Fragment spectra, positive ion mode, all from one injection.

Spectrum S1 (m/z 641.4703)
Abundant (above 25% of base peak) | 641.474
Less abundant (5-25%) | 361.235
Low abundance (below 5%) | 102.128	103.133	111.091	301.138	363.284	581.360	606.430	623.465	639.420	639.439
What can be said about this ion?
Small ions: 111.091 C6H11N2+, 102.128 C6H16N+. RT = 172 s

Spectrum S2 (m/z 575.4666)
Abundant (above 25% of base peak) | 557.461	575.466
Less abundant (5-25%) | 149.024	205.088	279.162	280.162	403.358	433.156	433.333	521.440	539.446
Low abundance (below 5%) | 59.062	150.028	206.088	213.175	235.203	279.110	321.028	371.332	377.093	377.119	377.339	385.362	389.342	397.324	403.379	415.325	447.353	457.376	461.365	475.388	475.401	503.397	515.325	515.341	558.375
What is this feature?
Tentative composition C36H63O5+. Another ion of the same compound would help confirm this. RT = 174 s

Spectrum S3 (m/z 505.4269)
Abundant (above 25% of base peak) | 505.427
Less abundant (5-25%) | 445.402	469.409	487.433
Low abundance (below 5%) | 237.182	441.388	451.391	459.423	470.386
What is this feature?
Tentative composition C32H57O4+. RT = 176 s

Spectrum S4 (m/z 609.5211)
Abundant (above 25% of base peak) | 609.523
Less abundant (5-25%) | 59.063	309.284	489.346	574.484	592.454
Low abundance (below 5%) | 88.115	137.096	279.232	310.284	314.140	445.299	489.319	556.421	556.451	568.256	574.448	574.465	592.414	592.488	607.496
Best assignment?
The ion is C36H69N2O5+. Another ion of the same compound would help confirm this. RT = 177 s

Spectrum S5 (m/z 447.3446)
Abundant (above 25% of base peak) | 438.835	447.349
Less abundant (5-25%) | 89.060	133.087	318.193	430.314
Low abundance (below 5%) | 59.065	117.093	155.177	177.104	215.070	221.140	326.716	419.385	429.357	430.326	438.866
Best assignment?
Small ions: 133.087 C6H13O3+, 89.060 C4H9O2+. Possible markers: 133.087 (polyethylene glycol unit), 89.060 (polyethylene glycol unit). RT = 179 s

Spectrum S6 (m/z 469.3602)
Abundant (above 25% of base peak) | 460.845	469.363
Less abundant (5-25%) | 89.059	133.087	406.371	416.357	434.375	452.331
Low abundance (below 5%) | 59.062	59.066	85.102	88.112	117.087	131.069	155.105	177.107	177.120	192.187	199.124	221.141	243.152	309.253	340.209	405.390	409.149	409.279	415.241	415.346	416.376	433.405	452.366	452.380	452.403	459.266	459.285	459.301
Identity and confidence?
Small ions: 133.087 C6H13O3+, 89.059 C4H9O2+. Possible markers: 133.087 (polyethylene glycol unit), 89.059 (polyethylene glycol unit). RT = 181 s

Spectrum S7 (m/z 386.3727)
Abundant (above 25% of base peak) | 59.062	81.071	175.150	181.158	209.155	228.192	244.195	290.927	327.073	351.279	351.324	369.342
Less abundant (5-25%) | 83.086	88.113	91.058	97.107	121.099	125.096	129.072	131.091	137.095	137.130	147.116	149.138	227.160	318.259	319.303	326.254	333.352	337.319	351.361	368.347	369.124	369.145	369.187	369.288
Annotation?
Small ions: 147.116 C11H15+, 83.086 C6H11+. RT = 197 s

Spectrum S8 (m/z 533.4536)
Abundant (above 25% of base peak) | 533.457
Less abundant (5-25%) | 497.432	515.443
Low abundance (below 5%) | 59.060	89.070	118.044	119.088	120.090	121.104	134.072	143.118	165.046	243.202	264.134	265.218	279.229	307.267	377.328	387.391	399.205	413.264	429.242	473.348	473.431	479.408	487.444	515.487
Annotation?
Mass differences fit H2O to 515.443, 2 H2O to 497.432, C2H4O2 to 473.431. Small ions: 143.118 C7H15N2O+, 59.060 C2H7N2+. RT = 198 s

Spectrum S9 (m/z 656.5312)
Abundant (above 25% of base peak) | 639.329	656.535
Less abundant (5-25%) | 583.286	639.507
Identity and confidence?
Tentative composition C34H74NO10+. A better scan would help confirm this. Much of the strong signal is not assigned to this ion. RT = 200 s

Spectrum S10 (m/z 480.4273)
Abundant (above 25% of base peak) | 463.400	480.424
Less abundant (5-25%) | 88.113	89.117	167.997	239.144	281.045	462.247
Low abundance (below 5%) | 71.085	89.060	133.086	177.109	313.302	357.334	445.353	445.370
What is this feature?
Tentatively 2-[2-[2-[2-(2-hexadecoxyethoxy)ethoxy]ethoxy]ethoxy]ethanol, CCCCCCCCCCCCCCCCOCCOCCOCCOCCOCCO or a related isomer (C26H54O6, [M+NH4]+). Confidence 0.61. RT = 214 s.
Candidates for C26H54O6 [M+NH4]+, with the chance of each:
  0.61 2-[2-[2-[2-(2-hexadecoxyethoxy)ethoxy]ethoxy]ethoxy]ethanol, CCCCCCCCCCCCCCCCOCCOCCOCCOCCOCCO
  0.39 not listed
Peak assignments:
  480.424 precursor
  463.400 C26H55O6+ (loss of NH3)

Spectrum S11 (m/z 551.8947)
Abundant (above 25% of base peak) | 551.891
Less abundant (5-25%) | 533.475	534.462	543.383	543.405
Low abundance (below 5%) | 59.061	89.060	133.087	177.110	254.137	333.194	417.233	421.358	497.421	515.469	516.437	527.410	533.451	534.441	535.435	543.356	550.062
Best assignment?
Small ions: 133.087 C6H13O3+, 89.060 C4H9O2+, 59.061 C2H7N2+. Possible markers: 89.060 (polyethylene glycol unit). RT = 220 s

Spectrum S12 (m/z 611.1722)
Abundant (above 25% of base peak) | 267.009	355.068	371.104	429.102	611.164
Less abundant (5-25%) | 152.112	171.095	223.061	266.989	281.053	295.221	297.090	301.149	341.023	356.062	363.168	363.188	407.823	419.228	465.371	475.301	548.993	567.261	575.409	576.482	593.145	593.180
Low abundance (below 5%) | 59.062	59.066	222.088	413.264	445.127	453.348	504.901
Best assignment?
Likely siloxane background ion. A better scan would help confirm this. Confidence 0.93. RT = 233 s

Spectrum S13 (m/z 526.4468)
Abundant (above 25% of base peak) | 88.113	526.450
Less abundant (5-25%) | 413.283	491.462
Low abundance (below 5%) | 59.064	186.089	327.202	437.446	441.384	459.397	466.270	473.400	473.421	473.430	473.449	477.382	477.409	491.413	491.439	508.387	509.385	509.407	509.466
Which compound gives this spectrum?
Small ions: 88.113 C5H14N+. Formula candidates: C31H60NO5+ (score 0.18, explains 39%). RT = 241 s

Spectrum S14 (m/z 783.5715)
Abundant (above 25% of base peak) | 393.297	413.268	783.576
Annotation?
Likely formula C46H80O8 ([M+Na]+, ion C46H80NaO8+). Confidence 0.83. RT = 249 s.
Peak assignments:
  783.576 precursor
  393.297 C22H42NaO4+

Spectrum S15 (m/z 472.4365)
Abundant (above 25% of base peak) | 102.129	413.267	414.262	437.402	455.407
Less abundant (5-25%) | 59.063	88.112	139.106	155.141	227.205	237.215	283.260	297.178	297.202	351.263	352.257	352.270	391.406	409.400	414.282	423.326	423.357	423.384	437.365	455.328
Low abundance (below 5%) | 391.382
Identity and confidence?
Tentative composition C28H58NO4+. RT = 250 s

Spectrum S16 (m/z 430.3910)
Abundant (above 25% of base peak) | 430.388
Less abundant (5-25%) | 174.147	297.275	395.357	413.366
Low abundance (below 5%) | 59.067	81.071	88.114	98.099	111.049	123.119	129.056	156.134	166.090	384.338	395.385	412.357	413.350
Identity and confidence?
Tentative composition C25H52NO4+. A better scan would help confirm this. RT = 260 s

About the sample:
Study design: Plasma from bariatric weight loss clinic patients with different glycemic status (normoglycemic, pre-diabetic, diabetic) and with or without neuropathy was profiled by untargeted metabolomics. The design allows comparing glycemic groups and neuropathy status.
Method: reversed-phase LC-MS positive mode QTOF
Run type: pooled QC
Dataset: Metabolomics Workbench ST000743 - GNPS - Metabolomics of bariatric weight loss
Keywords: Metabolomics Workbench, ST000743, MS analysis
